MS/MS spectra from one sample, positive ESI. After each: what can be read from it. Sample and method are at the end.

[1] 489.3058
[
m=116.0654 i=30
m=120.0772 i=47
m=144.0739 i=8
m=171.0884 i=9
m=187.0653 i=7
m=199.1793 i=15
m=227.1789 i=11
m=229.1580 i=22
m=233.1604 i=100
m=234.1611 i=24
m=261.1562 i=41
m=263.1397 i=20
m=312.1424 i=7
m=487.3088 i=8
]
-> Ion formula probably C26H41N4O5+. (p = 0.80). It comes off at 3.7 min.
Annotated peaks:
120.0772: C3H10N3O2+
171.0884: C6H11N4O2+
199.1793: C11H23N2O+
227.1789: C17H23+
229.1580: C16H21O+
233.1604: C9H21N4O3+

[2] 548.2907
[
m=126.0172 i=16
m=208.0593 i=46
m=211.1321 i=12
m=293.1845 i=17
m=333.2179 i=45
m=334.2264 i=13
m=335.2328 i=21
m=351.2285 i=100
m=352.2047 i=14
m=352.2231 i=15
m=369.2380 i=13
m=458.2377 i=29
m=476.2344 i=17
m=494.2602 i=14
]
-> Ion formula probably C26H46NO9S+. This scan alone may not settle the call. (p = 0.75). It comes off at 3.7 min.
Annotated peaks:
126.0172: C5H4NO3+
208.0593: C10H10NO4+
211.1321: C12H19O3+
333.2179: C24H29O+
335.2328: C24H31O+
351.2285: C24H31O2+
369.2380: C24H33O3+
476.2344: C22H38NO8S+ loss of C4H8O
494.2602: C26H40NO6S+ loss of 3 H2O

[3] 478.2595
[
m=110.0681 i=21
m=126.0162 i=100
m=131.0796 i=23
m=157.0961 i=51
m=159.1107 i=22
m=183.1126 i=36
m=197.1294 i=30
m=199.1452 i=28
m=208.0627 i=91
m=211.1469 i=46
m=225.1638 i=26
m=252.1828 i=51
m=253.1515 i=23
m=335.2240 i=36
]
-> Ion formula probably C26H40NO5S+. (p = 0.79). It comes off at 3.9 min.
Annotated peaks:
208.0627: C7H14NO4S+
211.1469: C16H19+
225.1638: C17H21+
252.1828: C11H26NO5+

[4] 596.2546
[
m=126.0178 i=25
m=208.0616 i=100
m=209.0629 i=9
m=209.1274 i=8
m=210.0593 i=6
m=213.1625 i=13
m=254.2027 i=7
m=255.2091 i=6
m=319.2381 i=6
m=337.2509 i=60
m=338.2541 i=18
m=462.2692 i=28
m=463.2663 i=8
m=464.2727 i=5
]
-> Ion C26H46NO10S2+, likely [M+H]+ of C26H45NO10S2; structure open. Likely class: Steroids and steroid derivatives. (p = 0.78). It comes off at 3.9 min.
Structure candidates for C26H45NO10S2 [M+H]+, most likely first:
CC(CCC(=O)NCCS(=O)(=O)O)C1C(O)CC2C3C(O)CC4CC(OS(=O)(=O)O)CCC4(C)C3CCC21C (in silico), p=0.14
CC(CCC(=O)NCCS(=O)(=O)O)C1C(OS(=O)(=O)O)CC2C3C(O)CC4CC(O)CCC4(C)C3CCC21C (in silico), p=0.04
CC(CCC(=O)NCCS(=O)(=O)O)C1C(O)CC2C3C(OS(=O)(=O)O)CC4CC(O)CCC4(C)C3CCC21C (in silico), p=0.03
other, p=0.79
Annotated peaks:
126.0178: C5H4NO3+
213.1625: C16H21+
255.2091: C19H27+
319.2381: C24H31+
337.2509: C24H33O+
463.2663: C23H43O7S+

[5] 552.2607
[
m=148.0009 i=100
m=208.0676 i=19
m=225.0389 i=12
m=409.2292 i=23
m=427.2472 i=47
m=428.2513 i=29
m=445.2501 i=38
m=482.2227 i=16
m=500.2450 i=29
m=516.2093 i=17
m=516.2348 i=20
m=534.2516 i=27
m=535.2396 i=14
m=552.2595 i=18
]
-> Ion formula probably C26H43NNaO8S+. Likely class: Steroids and steroid derivatives. (p = 0.87). It comes off at 3.9 min.
Annotated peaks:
534.2516: C26H41NNaO7S+ loss of H2O
552.2595: C26H43NNaO8S+ (precursor)

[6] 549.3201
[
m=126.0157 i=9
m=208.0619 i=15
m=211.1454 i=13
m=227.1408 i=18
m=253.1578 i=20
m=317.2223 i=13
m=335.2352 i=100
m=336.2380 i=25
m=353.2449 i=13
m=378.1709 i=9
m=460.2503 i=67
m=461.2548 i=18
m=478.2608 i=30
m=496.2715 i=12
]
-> Ion C26H49N2O8S+, likely [M+NH4]+ of C26H45NO8S; structure open. Likely class: Steroids and steroid derivatives. (p = 0.83). It comes off at 3.9 min.
Structure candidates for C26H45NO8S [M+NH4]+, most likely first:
CC(CCC(=O)NCCS(=O)(=O)O)C1CCC2C3C(O)CC4C(O)C(O)CCC4(C)C3CC(O)C12C, p=0.07
CC(CCC(=O)NCCS(=O)(=O)O)C1CCC2(O)C3C(O)CC4CC(O)CC(O)C4(C)C3CCC12C, p=0.04
other, p=0.89
Annotated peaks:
317.2223: C16H33N2O2S+
460.2503: C26H38NO4S+ loss of H11NO4
478.2608: C26H40NO5S+ loss of H9NO3
496.2715: C26H42NO6S+ loss of 2 H2O + NH3

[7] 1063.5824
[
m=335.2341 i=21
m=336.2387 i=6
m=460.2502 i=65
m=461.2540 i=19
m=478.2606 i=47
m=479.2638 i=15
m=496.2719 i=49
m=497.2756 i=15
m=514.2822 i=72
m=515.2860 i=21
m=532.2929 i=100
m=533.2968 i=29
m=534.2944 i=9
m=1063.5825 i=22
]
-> Composition C52H91N2O16S2+; not identified further. Likely class: Steroids and steroid derivatives. (p = 0.94). It comes off at 4.0 min.

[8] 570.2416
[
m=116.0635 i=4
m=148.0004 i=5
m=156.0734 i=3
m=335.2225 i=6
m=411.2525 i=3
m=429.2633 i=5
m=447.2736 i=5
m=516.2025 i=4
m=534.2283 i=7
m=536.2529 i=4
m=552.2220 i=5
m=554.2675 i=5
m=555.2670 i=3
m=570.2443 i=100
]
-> Precursor loses H2S to 536.2529. No confident formula. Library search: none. It comes off at 4.0 min.

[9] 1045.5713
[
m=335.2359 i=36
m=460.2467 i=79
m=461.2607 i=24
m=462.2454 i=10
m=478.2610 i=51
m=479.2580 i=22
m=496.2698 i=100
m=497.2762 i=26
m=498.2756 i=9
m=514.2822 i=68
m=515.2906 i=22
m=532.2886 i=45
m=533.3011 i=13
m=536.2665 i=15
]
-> Ion formula probably C52H89N2O15S2+. Another ion of the same compound would help confirm this. (p = 0.62). It comes off at 4.1 min.

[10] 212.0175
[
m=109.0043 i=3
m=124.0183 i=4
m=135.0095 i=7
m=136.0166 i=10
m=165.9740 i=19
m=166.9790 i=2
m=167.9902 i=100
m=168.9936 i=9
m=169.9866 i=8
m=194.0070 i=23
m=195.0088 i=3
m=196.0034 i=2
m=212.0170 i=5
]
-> Composition C9H10NOS2+; not identified further. This scan alone may not settle the call. Much of the strong signal is not assigned to this ion. It comes off at 4.1 min.

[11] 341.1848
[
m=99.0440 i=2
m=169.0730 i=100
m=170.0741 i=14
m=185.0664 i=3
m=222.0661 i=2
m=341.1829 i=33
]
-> Ion formula probably C20H25N2O3+. This scan alone may not settle the call. (p = 0.89). It comes off at 4.1 min.

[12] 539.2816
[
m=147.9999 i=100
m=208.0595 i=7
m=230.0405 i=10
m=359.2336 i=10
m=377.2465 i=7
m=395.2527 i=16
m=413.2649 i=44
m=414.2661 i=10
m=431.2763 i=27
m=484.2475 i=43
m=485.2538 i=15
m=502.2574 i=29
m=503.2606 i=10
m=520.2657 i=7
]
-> Likely Taurocholic acid, CC(CCC(=O)NCCS(=O)(=O)O)C1CCC2C3C(O)CC4CC(O)CCC4(C)C3CC(O)C12C or a close isomer (C26H45NO7S, [M+Na]+). Likely class: Steroids and steroid derivatives. The selected precursor is its M+1 isotope peak. (p = 0.71). It comes off at 4.3 min.

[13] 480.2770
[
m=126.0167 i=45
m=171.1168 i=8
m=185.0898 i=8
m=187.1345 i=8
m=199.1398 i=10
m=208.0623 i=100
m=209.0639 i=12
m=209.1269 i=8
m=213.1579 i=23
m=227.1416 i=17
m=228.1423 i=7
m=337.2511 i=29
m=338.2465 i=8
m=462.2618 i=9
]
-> Tentatively CC(CCC(=O)NCCS(=O)(=O)O)C1C(O)CC2C3C(O)CC4CC(O)CCC4(C)C3CCC21C or a related isomer (C26H45NO7S, [M+H-2H2O]+). Likely class: Steroids and steroid derivatives. (p = 0.60). It comes off at 4.3 min.
Structure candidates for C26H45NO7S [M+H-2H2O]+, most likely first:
CC(CCC(=O)NCCS(=O)(=O)O)C1C(O)CC2C3C(O)CC4CC(O)CCC4(C)C3CCC21C, p=0.10
CC(CCC(=O)NCCS(=O)(=O)O)C1CCC2C3(O)CCC4CC(O)CCC4(C)C3CC(O)C12C, p=0.03
other, p=0.87
Annotated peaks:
126.0167: C5H4NO3+
171.1168: C13H15+
227.1416: C16H19O+
337.2511: C24H33O+
338.2465: C23H32NO+
462.2618: C26H40NO4S+ loss of H2O

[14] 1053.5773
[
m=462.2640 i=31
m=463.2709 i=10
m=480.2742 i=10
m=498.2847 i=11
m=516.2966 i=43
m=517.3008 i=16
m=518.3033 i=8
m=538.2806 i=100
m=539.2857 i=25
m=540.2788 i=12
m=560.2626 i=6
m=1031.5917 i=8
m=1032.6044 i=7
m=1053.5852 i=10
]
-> Composition C52H90N2NaO14S2+; not identified further. Much of the strong signal is not assigned to this ion. It comes off at 4.3 min.

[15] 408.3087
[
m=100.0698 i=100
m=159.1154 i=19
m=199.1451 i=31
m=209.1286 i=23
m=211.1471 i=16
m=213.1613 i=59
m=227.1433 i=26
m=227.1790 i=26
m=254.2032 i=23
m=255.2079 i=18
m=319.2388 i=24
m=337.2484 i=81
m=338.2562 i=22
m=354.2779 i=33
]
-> Composition C24H42NO4+; not identified further. Much of the strong signal is not assigned to this ion. It comes off at 4.6 min.

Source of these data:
Source given for the study: animalia
Acquired on: maXis
Preparation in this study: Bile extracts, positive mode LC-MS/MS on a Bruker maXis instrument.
Material: bile
Method: positive mode LC-MS/MS, maXis
Study: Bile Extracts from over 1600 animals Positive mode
Tags: Bile Acids, Animals, Bile Salts
Accession: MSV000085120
